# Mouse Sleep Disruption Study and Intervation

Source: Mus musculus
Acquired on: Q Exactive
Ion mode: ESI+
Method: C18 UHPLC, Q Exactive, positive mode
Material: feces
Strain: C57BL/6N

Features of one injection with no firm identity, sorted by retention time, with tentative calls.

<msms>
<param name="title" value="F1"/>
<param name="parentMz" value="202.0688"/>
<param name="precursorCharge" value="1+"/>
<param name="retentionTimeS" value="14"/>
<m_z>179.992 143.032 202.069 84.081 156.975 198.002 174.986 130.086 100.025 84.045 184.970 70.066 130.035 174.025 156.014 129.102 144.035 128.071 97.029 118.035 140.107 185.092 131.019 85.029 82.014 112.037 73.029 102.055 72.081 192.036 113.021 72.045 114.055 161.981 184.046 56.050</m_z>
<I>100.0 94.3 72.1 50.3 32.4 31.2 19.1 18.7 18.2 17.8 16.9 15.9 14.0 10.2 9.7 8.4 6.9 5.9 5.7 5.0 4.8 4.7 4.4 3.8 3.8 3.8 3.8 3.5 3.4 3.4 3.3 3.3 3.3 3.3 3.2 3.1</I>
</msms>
Likely formula C6H13NO5 ([M+Na]+, ion C6H13NNaO5+).

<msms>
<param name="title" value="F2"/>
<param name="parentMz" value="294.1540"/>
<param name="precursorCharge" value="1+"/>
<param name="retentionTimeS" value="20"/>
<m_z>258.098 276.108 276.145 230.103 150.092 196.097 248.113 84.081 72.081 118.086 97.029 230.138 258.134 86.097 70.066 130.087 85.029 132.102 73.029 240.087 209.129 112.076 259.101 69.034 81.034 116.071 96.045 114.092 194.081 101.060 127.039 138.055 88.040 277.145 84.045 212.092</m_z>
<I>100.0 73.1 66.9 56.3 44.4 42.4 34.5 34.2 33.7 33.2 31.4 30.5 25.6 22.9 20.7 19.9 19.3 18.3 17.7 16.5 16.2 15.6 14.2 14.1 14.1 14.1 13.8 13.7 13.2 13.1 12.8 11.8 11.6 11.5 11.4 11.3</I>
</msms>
Likely formula C12H23NO7 ([M+H]+, ion C12H24NO7+).
Fragment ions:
69.034: C4H5O+
70.066: C4H8N+
72.081: C4H10N+
73.029: C3H5O2+
81.034: C5H5O+
84.045: C4H6NO+
84.081: C5H10N+
85.029: C4H5O2+
86.097: C5H12N+
88.040: C3H6NO2+
96.045: C5H6NO+
97.029: C5H5O2+
101.060: C5H9O2+
112.076: C6H10NO+
114.092: C6H12NO+
116.071: C5H10NO2+
118.086: C5H12NO2+
127.039: C6H7O3+
130.087: C6H12NO2+
132.102: C6H14NO2+
138.055: C7H8NO2+
150.092: C9H12NO+
194.081: C10H12NO3+
196.097: C10H14NO3+
212.092: C10H14NO4+
230.103: C10H16NO5+
230.138: C11H20NO4+
248.113: C10H18NO6+
258.134: C12H20NO5+
276.145: C12H22NO6+

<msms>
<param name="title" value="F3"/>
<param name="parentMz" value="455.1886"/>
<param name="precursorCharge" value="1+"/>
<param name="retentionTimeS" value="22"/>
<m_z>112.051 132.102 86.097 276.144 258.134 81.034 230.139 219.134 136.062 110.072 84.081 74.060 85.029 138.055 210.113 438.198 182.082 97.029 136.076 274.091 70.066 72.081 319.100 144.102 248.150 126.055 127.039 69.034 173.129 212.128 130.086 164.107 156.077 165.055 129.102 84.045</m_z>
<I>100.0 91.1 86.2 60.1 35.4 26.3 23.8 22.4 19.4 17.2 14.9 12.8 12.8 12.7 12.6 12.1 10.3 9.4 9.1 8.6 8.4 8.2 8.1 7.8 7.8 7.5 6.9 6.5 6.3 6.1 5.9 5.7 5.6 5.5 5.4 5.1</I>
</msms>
The ion is C18H27N6O8+. This scan alone may not settle the call.
Fragment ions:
69.034: C4H5O+
70.066: C4H8N+
72.081: C4H10N+
74.060: C3H8NO+
81.034: C5H5O+
84.045: C4H6NO+
84.081: C5H10N+
85.029: C4H5O2+
86.097: C5H12N+
97.029: C5H5O2+
110.072: C5H8N3+
112.051: C4H6N3O+
126.055: C6H8NO2+
127.039: C6H7O3+
129.102: C6H13N2O+
130.086: C6H12NO2+
132.102: C6H14NO2+
136.062: C5H6N5+
136.076: C8H10NO+
138.055: C7H8NO2+
144.102: C7H14NO2+
156.077: C6H10N3O2+
164.107: C10H14NO+
165.055: C9H9O3+
173.129: C8H17N2O2+
182.082: C9H12NO3+
210.113: C11H16NO3+
212.128: C11H18NO3+
319.100: C9H15N6O7+
Structure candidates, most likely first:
30% Deoxycytidine, N=c1ccn(C2CC(O)C(CO)O2)c(O)n1 as [2M+H]+
25% NC1=NC(=O)N(C2CC(O)C(CO)O2)C(C2C=C3N(C4CC(O)C(CO)O4)C(=O)N32)C1N as [M+H]+
3% Nc1ccn(C2OC(CO)CC2O)c(=O)n1 as [2M+H]+
42% not listed

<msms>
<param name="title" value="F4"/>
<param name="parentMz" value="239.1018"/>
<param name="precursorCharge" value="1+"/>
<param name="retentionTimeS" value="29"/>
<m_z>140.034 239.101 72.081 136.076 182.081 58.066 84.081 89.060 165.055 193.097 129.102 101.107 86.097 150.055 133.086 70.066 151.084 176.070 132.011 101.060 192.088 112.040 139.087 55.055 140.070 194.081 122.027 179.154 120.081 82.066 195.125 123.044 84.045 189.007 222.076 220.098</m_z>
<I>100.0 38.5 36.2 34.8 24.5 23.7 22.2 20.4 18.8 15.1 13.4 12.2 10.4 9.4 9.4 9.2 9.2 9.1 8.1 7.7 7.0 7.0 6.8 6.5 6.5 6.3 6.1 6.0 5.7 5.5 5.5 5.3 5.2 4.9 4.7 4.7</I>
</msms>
[M+H]+ of C11H14N2O4; a weak lead is Gly-Tyr, NCC(=O)NC(Cc1ccc(O)cc1)C(=O)O or something close to it.
Fragment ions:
55.055: C4H7+
58.066: C3H8N+
70.066: C4H8N+
72.081: C4H10N+
82.066: C5H8N+
84.045: C4H6NO+
84.081: C5H10N+
86.097: C5H12N+
89.060: C4H9O2+
101.060: C5H9O2+
112.040: C5H6NO2+
120.081: C8H10N+
123.044: C7H7O2+
136.076: C8H10NO+
139.087: C7H11N2O+
140.034: C6H6NO3+
140.070: C7H10NO2+
150.055: C8H8NO2+
165.055: C9H9O3+
176.070: C10H10NO2+
182.081: C9H12NO3+
193.097: C10H13N2O2+
194.081: C10H12NO3+
222.076: C11H12NO4+
239.101: C11H15N2O4+ precursor
Structure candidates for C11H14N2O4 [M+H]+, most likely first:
56% Gly-Tyr, NCC(=O)NC(Cc1ccc(O)cc1)C(=O)O
44% not listed

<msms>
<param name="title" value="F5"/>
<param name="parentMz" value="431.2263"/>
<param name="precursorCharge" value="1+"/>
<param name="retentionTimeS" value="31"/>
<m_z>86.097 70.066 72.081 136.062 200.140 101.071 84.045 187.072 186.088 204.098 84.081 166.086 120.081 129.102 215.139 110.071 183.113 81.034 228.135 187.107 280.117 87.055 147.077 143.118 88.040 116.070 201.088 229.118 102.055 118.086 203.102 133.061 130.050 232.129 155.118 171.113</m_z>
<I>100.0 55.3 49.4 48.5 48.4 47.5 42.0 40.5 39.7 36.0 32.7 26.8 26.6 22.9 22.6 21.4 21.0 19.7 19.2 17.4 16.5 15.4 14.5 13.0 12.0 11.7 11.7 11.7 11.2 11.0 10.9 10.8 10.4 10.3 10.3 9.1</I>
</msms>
Likely formula C17H30N6O7 ([M+H]+, ion C17H31N6O7+). This scan alone may not settle the call.
Fragment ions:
70.066: C4H8N+
72.081: C4H10N+
81.034: C5H5O+
84.045: C4H6NO+
84.081: C5H10N+
86.097: C5H12N+
87.055: C3H7N2O+
88.040: C3H6NO2+
101.071: C4H9N2O+
102.055: C4H8NO2+
110.071: C5H8N3+
116.070: C5H10NO2+
118.086: C5H12NO2+
120.081: C8H10N+
129.102: C6H13N2O+
130.050: C5H8NO3+
133.061: C4H9N2O3+
136.062: C5H6N5+
143.118: C7H15N2O+
147.077: C5H11N2O3+
155.118: C8H15N2O+
166.086: C9H12NO2+
171.113: C8H15N2O2+
183.113: C9H15N2O2+
186.088: C7H12N3O3+
187.107: C8H15N2O3+
200.140: C9H18N3O2+
203.102: C8H15N2O4+
204.098: C7H14N3O4+
215.139: C10H19N2O3+
228.135: C10H18N3O3+
232.129: C9H18N3O4+
Structure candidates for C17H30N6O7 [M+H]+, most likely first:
6% CC(C)CC(NC(=O)C(N)CC(N)=O)C(=O)NC(CCC(N)=O)C(=O)NCC(=O)O
4% CCC(C)C(NC(=O)C(N)CC(N)=O)C(=O)NC(CCC(N)=O)C(=O)NCC(=O)O (in silico)
90% not listed

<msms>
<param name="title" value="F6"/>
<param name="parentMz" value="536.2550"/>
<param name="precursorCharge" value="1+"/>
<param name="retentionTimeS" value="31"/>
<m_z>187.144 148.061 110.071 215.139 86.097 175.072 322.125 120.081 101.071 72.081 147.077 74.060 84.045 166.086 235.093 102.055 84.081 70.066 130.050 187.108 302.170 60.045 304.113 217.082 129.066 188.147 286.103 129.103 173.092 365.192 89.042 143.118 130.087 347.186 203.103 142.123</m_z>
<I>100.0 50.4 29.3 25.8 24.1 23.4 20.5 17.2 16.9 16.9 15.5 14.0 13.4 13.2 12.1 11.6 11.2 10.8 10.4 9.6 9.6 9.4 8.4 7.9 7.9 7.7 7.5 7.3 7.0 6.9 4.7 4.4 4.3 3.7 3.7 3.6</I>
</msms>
Fragments with one fitting formula: 130.050 C5H8NO3+, 120.081 C8H10N+, 102.055 C4H8NO2+, 101.071 C4H9N2O+, 86.097 C5H12N+, 84.081 C5H10N+, 84.045 C4H6NO+, 74.060 C3H8NO+, 72.081 C4H10N+, 70.066 C4H8N+, 60.045 C2H6NO+.

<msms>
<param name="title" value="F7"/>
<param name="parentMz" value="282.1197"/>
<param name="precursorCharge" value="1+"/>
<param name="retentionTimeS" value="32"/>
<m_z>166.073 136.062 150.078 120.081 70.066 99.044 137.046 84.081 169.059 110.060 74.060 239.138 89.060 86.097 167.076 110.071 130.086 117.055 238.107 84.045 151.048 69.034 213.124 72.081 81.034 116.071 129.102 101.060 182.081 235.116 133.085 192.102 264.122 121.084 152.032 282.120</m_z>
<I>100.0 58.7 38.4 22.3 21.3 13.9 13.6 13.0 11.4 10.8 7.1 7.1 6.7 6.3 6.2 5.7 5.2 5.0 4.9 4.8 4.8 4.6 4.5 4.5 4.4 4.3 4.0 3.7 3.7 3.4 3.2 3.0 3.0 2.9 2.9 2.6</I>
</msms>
Likely formula C11H15N5O4 ([M+H]+, ion C11H16N5O4+).
Fragment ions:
69.034: C4H5O+
70.066: C4H8N+
72.081: C4H10N+
74.060: C3H8NO+
81.034: C5H5O+
84.045: C4H6NO+
84.081: C5H10N+
86.097: C5H12N+
89.060: C4H9O2+
99.044: C5H7O2+
110.060: C6H8NO+
110.071: C5H8N3+
116.071: C5H10NO2+
117.055: C5H9O3+
120.081: C8H10N+
130.086: C6H12NO2+
136.062: C5H6N5+
137.046: C5H5N4O+
150.078: C6H8N5+
166.073: C6H8N5O+
169.059: C5H7N5O2+•
282.120: C11H16N5O4+ precursor

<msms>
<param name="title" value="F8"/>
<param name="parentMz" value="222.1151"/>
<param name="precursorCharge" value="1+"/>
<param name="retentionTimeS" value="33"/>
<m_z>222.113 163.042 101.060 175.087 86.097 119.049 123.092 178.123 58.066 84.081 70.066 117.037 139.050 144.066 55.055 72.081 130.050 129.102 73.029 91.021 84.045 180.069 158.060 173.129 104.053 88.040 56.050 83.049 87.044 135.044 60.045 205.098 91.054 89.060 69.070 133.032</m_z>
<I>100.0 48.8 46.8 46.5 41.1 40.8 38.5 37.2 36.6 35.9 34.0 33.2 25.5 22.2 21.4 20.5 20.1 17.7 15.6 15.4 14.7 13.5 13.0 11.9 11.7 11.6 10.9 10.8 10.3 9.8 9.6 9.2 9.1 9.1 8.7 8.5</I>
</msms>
Mass differences fit C3H6 to 180.069, C3H9N to 163.042. Fragments with one fitting formula: 89.060 C4H9O2+, 88.040 C3H6NO2+, 87.044 C4H7O2+, 86.097 C5H12N+, 84.081 C5H10N+, 73.029 C3H5O2+, 72.081 C4H10N+, 70.066 C4H8N+, 69.070 C5H9+, 60.045 C2H6NO+, 58.066 C3H8N+, 56.050 C3H6N+, 55.055 C4H7+.

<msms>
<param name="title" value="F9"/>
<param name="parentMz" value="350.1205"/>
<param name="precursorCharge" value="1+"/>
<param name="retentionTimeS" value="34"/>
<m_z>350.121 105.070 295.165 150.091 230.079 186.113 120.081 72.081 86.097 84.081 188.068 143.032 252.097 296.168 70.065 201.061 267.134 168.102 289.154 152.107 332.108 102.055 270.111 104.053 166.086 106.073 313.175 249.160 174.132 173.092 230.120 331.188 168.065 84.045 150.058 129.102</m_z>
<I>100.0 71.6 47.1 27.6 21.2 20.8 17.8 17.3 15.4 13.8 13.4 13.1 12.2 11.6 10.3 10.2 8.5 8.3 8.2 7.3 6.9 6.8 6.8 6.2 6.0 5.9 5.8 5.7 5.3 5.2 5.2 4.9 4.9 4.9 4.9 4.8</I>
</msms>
Tentatively O=CC(NC(Cc1ccccc1)C(=O)O)C(O)C(O)C(O)CO (C15H21NO7, [M+Na]+). This scan alone may not settle the call.
Fragment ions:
70.065: C4H8N+
72.081: C4H10N+
84.045: C4H6NO+
84.081: C5H10N+
86.097: C5H12N+
102.055: C4H8NO2+
105.070: C8H9+
120.081: C8H10N+
143.032: C4H8NaO4+
150.091: C9H12NO+
152.107: C9H14NO+
166.086: C9H12NO2+
168.065: C8H10NO3+
168.102: C9H14NO2+
186.113: C9H16NO3+
188.068: C9H11NNaO2+
230.079: C11H13NNaO3+
270.111: C14H17NNaO3+
332.108: C15H19NNaO6+
350.121: C15H21NNaO7+ precursor
Structure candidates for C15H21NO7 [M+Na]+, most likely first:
63% O=CC(NC(Cc1ccccc1)C(=O)O)C(O)C(O)C(O)CO
37% not listed

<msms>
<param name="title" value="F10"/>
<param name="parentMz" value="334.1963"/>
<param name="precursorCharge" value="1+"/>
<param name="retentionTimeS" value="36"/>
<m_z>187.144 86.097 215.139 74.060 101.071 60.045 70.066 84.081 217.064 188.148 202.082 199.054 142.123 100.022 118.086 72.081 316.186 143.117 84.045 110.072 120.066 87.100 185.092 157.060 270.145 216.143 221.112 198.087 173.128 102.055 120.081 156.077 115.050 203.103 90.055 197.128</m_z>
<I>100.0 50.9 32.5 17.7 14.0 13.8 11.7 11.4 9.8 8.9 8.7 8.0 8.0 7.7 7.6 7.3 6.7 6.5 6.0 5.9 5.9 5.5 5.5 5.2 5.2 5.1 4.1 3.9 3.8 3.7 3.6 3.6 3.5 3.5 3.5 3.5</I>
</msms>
[M+H]+ of C14H27N3O6; a weak lead is Leu-Thr-Thr, CC(C)CC(N)C(=O)NC(C(=O)NC(C(=O)O)C(C)O)C(C)O or something close to it.
Fragment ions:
60.045: C2H6NO+
70.066: C4H8N+
72.081: C4H10N+
74.060: C3H8NO+
84.045: C4H6NO+
84.081: C5H10N+
86.097: C5H12N+
101.071: C4H9N2O+
110.072: C5H8N3+
118.086: C5H12NO2+
120.066: C4H10NO3+
142.123: C8H16NO+
143.117: C7H15N2O+
157.060: C6H9N2O3+
185.092: C8H13N2O3+
187.144: C9H19N2O2+
202.082: C7H12N3O4+
215.139: C10H19N2O3+
221.112: C8H17N2O5+
270.145: C12H20N3O4+
316.186: C14H26N3O5+
Structure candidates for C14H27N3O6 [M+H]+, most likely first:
28% Leu-Thr-Thr, CC(C)CC(N)C(=O)NC(C(=O)NC(C(=O)O)C(C)O)C(C)O
8% Ile-Thr-Thr, CCC(C)C(N)C(=O)NC(C(=O)NC(C(=O)O)C(C)O)C(C)O
64% not listed

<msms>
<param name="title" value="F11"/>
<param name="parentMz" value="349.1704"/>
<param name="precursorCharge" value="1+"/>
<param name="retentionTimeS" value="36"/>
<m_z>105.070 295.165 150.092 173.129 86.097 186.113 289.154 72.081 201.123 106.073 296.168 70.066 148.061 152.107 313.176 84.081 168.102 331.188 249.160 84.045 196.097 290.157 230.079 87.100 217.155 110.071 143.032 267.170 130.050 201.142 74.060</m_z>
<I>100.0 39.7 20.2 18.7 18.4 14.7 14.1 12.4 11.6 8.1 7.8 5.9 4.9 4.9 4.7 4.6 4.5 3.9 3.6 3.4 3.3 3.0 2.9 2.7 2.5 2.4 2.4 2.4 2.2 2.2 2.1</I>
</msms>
Fragments with one fitting formula: 105.070 C8H9+, 86.097 C5H12N+, 72.081 C4H10N+, 70.066 C4H8N+.

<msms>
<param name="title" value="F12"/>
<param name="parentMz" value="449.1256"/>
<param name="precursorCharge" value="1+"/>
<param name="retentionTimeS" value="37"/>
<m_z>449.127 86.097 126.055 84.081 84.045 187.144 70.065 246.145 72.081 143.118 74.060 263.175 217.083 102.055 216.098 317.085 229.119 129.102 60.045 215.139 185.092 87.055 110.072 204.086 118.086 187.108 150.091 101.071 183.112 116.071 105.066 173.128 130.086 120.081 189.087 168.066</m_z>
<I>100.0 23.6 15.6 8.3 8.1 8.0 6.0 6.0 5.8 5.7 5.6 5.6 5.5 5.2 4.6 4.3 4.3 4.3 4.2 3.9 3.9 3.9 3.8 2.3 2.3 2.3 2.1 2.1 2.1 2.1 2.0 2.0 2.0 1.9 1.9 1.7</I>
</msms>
Mass differences fit C5H8O4 to 317.085. Fragments with one fitting formula: 120.081 C8H10N+, 118.086 C5H12NO2+, 116.071 C5H10NO2+, 102.055 C4H8NO2+, 101.071 C4H9N2O+, 87.055 C3H7N2O+, 86.097 C5H12N+, 84.081 C5H10N+, 84.045 C4H6NO+, 74.060 C3H8NO+, 72.081 C4H10N+, 70.065 C4H8N+, 60.045 C2H6NO+.

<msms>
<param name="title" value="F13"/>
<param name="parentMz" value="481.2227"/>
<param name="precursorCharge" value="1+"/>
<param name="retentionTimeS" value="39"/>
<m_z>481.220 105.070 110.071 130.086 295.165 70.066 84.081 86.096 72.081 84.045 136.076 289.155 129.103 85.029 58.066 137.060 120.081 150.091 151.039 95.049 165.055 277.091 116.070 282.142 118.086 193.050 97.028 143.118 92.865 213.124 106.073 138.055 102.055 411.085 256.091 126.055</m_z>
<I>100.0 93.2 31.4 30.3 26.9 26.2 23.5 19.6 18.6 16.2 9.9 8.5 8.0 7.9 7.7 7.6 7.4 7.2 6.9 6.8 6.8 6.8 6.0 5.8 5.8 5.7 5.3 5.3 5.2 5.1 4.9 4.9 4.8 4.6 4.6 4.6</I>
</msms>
Fragments with one fitting formula: 129.103 C6H13N2O+, 120.081 C8H10N+, 118.086 C5H12NO2+, 116.070 C5H10NO2+, 105.070 C8H9+, 102.055 C4H8NO2+, 86.096 C5H12N+, 85.029 C4H5O2+, 84.081 C5H10N+, 84.045 C4H6NO+, 72.081 C4H10N+, 70.066 C4H8N+, 58.066 C3H8N+.

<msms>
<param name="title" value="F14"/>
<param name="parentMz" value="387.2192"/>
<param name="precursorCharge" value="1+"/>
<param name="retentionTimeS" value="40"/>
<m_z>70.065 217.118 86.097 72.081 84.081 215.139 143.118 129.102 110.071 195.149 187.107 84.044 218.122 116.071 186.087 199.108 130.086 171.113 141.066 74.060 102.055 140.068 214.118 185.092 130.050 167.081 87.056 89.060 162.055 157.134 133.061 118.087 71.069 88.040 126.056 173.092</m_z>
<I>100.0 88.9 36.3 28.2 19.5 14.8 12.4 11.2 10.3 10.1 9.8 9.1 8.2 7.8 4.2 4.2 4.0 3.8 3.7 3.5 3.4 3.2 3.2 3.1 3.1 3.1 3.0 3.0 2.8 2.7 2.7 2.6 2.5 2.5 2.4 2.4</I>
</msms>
Fragments with one fitting formula: 116.071 C5H10NO2+, 86.097 C5H12N+, 84.081 C5H10N+, 84.044 C4H6NO+, 72.081 C4H10N+, 70.065 C4H8N+.

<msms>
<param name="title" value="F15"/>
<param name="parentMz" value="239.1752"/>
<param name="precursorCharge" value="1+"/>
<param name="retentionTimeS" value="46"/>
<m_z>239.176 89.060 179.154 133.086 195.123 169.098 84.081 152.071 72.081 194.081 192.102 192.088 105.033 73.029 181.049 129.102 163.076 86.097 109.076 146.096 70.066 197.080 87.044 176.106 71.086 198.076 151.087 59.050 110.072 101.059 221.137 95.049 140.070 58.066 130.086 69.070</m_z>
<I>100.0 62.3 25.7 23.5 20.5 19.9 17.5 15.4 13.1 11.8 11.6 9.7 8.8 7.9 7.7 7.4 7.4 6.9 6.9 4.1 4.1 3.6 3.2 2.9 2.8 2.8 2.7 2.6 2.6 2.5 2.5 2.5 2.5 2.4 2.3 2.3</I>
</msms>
Mass differences fit C2H4O2 to 179.154. Fragments with one fitting formula: 109.076 C6H9N2+, 89.060 C4H9O2+, 87.044 C4H7O2+, 86.097 C5H12N+, 84.081 C5H10N+, 73.029 C3H5O2+, 72.081 C4H10N+, 70.066 C4H8N+.

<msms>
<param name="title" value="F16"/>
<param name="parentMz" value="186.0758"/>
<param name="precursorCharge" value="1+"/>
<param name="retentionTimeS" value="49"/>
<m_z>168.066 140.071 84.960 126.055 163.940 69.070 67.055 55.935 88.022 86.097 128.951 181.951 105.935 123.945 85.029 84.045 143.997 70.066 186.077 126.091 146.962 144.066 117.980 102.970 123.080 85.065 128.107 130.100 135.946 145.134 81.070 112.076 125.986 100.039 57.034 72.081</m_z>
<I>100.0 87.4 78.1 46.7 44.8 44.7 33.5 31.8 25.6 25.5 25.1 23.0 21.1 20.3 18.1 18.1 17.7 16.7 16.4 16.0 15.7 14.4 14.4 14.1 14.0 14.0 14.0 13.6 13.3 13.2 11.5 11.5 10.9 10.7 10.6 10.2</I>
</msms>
Likely formula C8H11NO4 ([M+H]+, ion C8H12NO4+).
Fragment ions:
57.034: C3H5O+
67.055: C5H7+
69.070: C5H9+
70.066: C4H8N+
72.081: C4H10N+
81.070: C6H9+
84.045: C4H6NO+
85.029: C4H5O2+
85.065: C5H9O+
86.097: C5H12N+
100.039: C4H6NO2+
112.076: C6H10NO+
126.055: C6H8NO2+
140.071: C7H10NO2+
144.066: C6H10NO3+
168.066: C8H10NO3+
186.077: C8H12NO4+ precursor
